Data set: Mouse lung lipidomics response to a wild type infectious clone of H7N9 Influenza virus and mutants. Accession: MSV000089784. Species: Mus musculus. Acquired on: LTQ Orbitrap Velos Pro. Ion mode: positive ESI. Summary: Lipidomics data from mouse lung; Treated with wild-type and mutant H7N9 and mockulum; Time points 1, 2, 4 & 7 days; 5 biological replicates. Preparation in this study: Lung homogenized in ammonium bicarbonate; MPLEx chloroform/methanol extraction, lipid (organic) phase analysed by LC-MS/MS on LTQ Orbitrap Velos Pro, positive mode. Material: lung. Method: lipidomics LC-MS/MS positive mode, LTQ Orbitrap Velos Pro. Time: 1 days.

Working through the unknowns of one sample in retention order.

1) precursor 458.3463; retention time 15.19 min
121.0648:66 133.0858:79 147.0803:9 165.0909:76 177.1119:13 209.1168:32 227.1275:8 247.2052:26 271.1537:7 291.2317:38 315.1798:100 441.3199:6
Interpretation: [M+NH4]+ of C25H44O6; a weak lead is CCCCCCC(C)(C)c1ccc(OCCOCCOCCOCCOCCO)cc1 or something close to it. Likely class: Benzene and substituted derivatives.
Chance of each structure for C25H44O6 [M+NH4]+: CCCCCCC(C)(C)c1ccc(OCCOCCOCCOCCOCCO)cc1, p=0.26; CCCCCCCCCc1ccc(OCCOCCOCCOCCOCCO)cc1, p=0.11; CCCCCC(C)(CC)c1ccc(OCCOCCOCCOCCOCCO)cc1, p=0.04; CCC(C)CCC(CC)c1ccc(OCCOCCOCCOCCOCCO)cc1, p=0.04; not listed, p=0.55
Peak assignments: 121.0648: C8H9O+; 147.0803: C10H11O+; 165.0909: C10H13O2+; 209.1168: C12H17O3+; 227.1275: C12H19O4+; 247.2052: C17H27O+; 271.1537: C14H23O5+; 315.1798: C16H27O6+; 441.3199: C25H45O6+ (loss of NH3)

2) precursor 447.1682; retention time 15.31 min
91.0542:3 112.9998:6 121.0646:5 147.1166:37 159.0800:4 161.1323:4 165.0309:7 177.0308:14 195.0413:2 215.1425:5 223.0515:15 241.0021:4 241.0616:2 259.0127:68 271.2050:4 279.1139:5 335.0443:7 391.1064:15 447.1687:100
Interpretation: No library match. Formula candidates: C20H33O7P2+, score 0.25. Neutral losses: C4H8 to 391.1064. Low-mass fragments fit 161.1323 C12H17+, 147.1166 C11H15+, 121.0646 C8H9O+.

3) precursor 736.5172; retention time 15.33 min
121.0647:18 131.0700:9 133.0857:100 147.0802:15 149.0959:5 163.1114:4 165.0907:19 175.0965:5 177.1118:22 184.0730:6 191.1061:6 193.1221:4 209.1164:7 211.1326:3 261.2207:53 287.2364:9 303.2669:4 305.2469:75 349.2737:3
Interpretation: C38H74NO12+; most likely C38H70O12 as [M+NH4]+. No structure assigned.
Chance of each structure for C38H70O12 [M+NH4]+: CCCCCCCCCCc1ccc(OCCOCCOCCOCCOCCOCCOCCOCCOCCOCCOCCO)cc1 (in silico), p=0.21; not listed, p=0.79
Peak assignments: 121.0647: C8H9O+; 131.0700: C6H11O3+; 133.0857: C6H13O3+; 147.0802: C10H11O+; 149.0959: C10H13O+; 163.1114: C11H15O+; 165.0907: C10H13O2+; 175.0965: C8H15O4+; 177.1118: C8H17O4+; 191.1061: C12H15O2+; 193.1221: C12H17O2+; 209.1164: C12H17O3+; 261.2207: C18H29O+; 287.2364: C20H31O+; 303.2669: C21H35O+; 305.2469: C20H33O2+

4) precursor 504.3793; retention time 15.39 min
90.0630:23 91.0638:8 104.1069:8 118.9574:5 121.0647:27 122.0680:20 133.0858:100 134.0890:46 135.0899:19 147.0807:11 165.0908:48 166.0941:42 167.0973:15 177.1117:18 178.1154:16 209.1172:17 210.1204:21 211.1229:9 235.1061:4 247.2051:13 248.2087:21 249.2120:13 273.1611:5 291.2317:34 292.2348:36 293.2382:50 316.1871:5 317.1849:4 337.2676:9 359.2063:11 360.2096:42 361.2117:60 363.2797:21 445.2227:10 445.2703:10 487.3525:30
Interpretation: Tentative composition C27H52NO7+. What was isolated is the M+2 isotope of that ion.

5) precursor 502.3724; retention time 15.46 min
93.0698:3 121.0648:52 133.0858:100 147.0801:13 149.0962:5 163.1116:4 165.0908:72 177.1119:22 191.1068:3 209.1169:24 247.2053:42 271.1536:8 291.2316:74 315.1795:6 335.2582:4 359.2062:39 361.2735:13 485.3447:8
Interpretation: [M+NH4]+ of C27H48O7; a weak lead is CCCCCCCCCc1ccc(OCCOCCOCCOCCOCCOCCO)cc1 or something close to it. Likely class: Benzene and substituted derivatives.
Chance of each structure for C27H48O7 [M+NH4]+: CCCCCCCCCc1ccc(OCCOCCOCCOCCOCCOCCO)cc1, p=0.21; CCCCCCC(C)(C)c1ccc(OCCOCCOCCOCCOCCOCCO)cc1, p=0.21; CCC(C)CCC(CC)c1ccc(OCCOCCOCCOCCOCCOCCO)cc1, p=0.04; not listed, p=0.54
Peak assignments: 121.0648: C8H9O+; 147.0801: C10H11O+; 149.0962: C10H13O+; 165.0908: C10H13O2+; 209.1169: C12H17O3+; 247.2053: C17H27O+; 271.1536: C14H23O5+; 315.1795: C16H27O6+; 359.2062: C18H31O7+; 485.3447: C27H49O7+ (loss of NH3)

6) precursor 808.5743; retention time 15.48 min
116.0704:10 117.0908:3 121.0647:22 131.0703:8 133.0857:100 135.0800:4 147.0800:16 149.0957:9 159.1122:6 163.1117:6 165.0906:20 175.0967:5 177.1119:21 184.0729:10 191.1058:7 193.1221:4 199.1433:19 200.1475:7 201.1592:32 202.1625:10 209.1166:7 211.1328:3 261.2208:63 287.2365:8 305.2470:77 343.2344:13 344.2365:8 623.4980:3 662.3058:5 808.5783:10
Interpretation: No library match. No formula scored well. Low-mass fragments fit 163.1117 C11H15O+, 133.0857 C6H13O3+, 131.0703 C6H11O3+, 121.0647 C8H9O+, 116.0704 C5H10NO2+. Often a marker: 133.0857 (polyethylene glycol unit); isomers are possible.

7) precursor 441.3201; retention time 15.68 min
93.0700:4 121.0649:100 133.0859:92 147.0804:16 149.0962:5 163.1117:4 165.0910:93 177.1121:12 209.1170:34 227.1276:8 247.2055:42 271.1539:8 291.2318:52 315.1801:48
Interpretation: [M+H]+ of C25H44O6; a weak lead is CCCCCCCCCc1ccc(OCCOCCOCCOCCOCCO)cc1 or something close to it. Likely class: Phenol ethers.
Chance of each structure for C25H44O6 [M+H]+: CCCCCCCCCc1ccc(OCCOCCOCCOCCOCCO)cc1, p=0.21; CCCCCCC(C)(C)c1ccc(OCCOCCOCCOCCOCCO)cc1, p=0.09; CCC(C)CCC(CC)c1ccc(OCCOCCOCCOCCOCCO)cc1, p=0.04; not listed, p=0.66
Peak assignments: 93.0700: C7H9+; 121.0649: C8H9O+; 147.0804: C10H11O+; 149.0962: C10H13O+; 165.0910: C10H13O2+; 209.1170: C12H17O3+; 227.1276: C12H19O4+; 247.2055: C17H27O+; 271.1539: C14H23O5+; 291.2318: C19H31O2+; 315.1801: C16H27O6+

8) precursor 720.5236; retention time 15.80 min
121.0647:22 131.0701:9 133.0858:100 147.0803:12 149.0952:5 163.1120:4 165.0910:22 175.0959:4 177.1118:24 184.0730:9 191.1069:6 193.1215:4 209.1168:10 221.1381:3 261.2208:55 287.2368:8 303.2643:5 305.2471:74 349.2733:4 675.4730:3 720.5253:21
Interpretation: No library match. Formula candidates: C38H74NO11+, score 0.61. Under C38H74NO11+: main product ions: 305.2471 C20H33O2+, 287.2368 C20H31O+, 261.2208 C18H29O+, 209.1168 C12H17O3+, 191.1069 C12H15O2+, 165.0910 C10H13O2+, 163.1120 C11H15O+, 149.0952 C10H13O+, 147.0803 C10H11O+, 131.0701 C6H11O3+, 121.0647 C8H9O+.

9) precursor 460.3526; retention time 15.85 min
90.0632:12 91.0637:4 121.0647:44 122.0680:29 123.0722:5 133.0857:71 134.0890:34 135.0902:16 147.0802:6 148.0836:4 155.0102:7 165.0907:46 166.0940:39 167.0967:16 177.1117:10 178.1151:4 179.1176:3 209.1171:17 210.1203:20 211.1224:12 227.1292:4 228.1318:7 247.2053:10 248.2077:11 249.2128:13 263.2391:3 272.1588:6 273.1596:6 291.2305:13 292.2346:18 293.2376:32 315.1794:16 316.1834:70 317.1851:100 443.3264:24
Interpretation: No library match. No formula scored well. Neutral losses: NH3 to 443.3264. Low-mass fragments fit 133.0857 C6H13O3+, 121.0647 C8H9O+. Often a marker: 133.0857 (polyethylene glycol unit); isomers are possible.

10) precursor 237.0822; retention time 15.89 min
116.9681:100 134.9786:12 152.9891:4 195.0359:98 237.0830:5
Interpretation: Reads as calcium adduct ion (CaC8H21O3S+).

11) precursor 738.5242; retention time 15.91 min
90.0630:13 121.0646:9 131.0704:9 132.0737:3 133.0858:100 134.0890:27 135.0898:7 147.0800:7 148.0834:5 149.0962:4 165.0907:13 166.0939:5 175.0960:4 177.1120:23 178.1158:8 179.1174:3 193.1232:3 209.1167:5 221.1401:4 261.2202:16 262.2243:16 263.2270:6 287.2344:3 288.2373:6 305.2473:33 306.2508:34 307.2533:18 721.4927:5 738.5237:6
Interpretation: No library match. No formula scored well. Low-mass fragments fit 133.0858 C6H13O3+, 131.0704 C6H11O3+, 121.0646 C8H9O+. Often a marker: 133.0858 (polyethylene glycol unit); isomers are possible.

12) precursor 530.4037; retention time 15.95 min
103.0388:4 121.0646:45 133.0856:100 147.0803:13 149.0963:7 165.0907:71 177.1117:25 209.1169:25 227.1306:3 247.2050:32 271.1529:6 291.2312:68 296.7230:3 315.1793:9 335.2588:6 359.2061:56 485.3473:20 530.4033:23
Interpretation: C29H56NO7+; most likely C29H52O7 as [M+NH4]+. No structure assigned.
Chance of each structure for C29H52O7 [M+NH4]+: CCCCCCCCCc1ccc(OCCOCCOCCOCCOCCOCCOCC)cc1, p=0.10; CCCCCCCCC(C)(C)c1ccc(OCCOCCOCCOCCOCCOCCO)cc1 (in silico), p=0.03; not listed, p=0.87
Peak assignments: 103.0388: C4H7O3+; 121.0646: C8H9O+; 147.0803: C10H11O+; 149.0963: C10H13O+; 165.0907: C10H13O2+; 209.1169: C12H17O3+; 247.2050: C17H27O+; 271.1529: C14H23O5+; 291.2312: C19H31O2+; 315.1793: C16H27O6+; 359.2061: C18H31O7+; 485.3473: C27H49O7+ (loss of C2H7N); 530.4033: C29H56NO7+ precursor

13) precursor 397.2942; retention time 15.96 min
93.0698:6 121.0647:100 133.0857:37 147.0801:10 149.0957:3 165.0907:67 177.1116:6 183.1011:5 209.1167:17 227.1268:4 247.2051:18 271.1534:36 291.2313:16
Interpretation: [M+H]+ of C23H40O5; a weak lead is nonoxynol 4, CCCCCCCCCc1ccc(OCCOCCOCCOCCO)cc1 or something close to it.
Chance of each structure for C23H40O5 [M+H]+: nonoxynol 4, CCCCCCCCCc1ccc(OCCOCCOCCOCCO)cc1, p=0.08; CCCCCCC(C)(C)c1ccc(OCCOCCOCCOCCO)cc1, p=0.06; not listed, p=0.86
Peak assignments: 93.0698: C7H9+; 121.0647: C8H9O+; 147.0801: C10H11O+; 165.0907: C10H13O2+; 183.1011: C10H15O3+; 209.1167: C12H17O3+; 227.1268: C12H19O4+; 247.2051: C17H27O+; 271.1534: C14H23O5+; 291.2313: C19H31O2+

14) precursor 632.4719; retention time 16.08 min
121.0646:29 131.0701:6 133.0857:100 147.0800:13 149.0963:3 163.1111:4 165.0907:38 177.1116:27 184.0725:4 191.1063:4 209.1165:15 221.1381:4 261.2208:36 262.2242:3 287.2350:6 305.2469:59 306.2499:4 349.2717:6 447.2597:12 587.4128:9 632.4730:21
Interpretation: C34H66NO9+; most likely C34H62O9 as [M+NH4]+. No structure assigned.
Chance of each structure for C34H62O9 [M+NH4]+: CCCCCCCCCCc1ccc(OCCOCCOCCOCCOCCOCCOCCOCCOCC)cc1 (in silico), p=0.08; CC(C)(C)CC(C)(C)CC(C)(C)c1ccc(OCCOCCOCCOCCOCCOCCOCCOCCO)cc1 (in silico), p=0.03; not listed, p=0.89
Peak assignments: 121.0646: C8H9O+; 131.0701: C6H11O3+; 147.0800: C10H11O+; 165.0907: C10H13O2+; 191.1063: C12H15O2+; 209.1165: C12H17O3+; 261.2208: C18H29O+; 305.2469: C20H33O2+; 447.2597: C22H39O9+; 587.4128: C32H59O9+ (loss of C2H7N); 632.4730: C34H66NO9+ precursor

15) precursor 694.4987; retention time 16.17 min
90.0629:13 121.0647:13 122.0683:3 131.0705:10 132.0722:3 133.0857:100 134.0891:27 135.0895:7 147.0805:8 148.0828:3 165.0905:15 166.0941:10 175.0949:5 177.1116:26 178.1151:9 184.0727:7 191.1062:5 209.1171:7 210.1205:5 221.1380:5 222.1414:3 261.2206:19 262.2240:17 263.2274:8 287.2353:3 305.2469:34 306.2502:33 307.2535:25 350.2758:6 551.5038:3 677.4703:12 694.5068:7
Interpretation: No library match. No formula scored well. Low-mass fragments fit 133.0857 C6H13O3+, 131.0705 C6H11O3+, 121.0647 C8H9O+. Often a marker: 133.0857 (polyethylene glycol unit); isomers are possible.

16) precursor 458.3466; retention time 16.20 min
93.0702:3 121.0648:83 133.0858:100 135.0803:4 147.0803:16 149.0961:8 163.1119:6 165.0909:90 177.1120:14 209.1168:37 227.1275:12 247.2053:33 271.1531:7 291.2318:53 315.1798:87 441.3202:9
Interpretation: [M+NH4]+ of C25H44O6; a weak lead is CCCCCCC(C)(C)c1ccc(OCCOCCOCCOCCOCCO)cc1 or something close to it.
Chance of each structure for C25H44O6 [M+NH4]+: CCCCCCC(C)(C)c1ccc(OCCOCCOCCOCCOCCO)cc1, p=0.31; CCCCCCCCCc1ccc(OCCOCCOCCOCCOCCO)cc1, p=0.11; CCCCCC(C)(CC)c1ccc(OCCOCCOCCOCCOCCO)cc1, p=0.04; CCC(C)CCC(CC)c1ccc(OCCOCCOCCOCCOCCO)cc1, p=0.04; not listed, p=0.50
Peak assignments: 121.0648: C8H9O+; 147.0803: C10H11O+; 149.0961: C10H13O+; 163.1119: C11H15O+; 165.0909: C10H13O2+; 209.1168: C12H17O3+; 227.1275: C12H19O4+; 247.2053: C17H27O+; 271.1531: C14H23O5+; 315.1798: C16H27O6+; 441.3202: C25H45O6+ (loss of NH3)
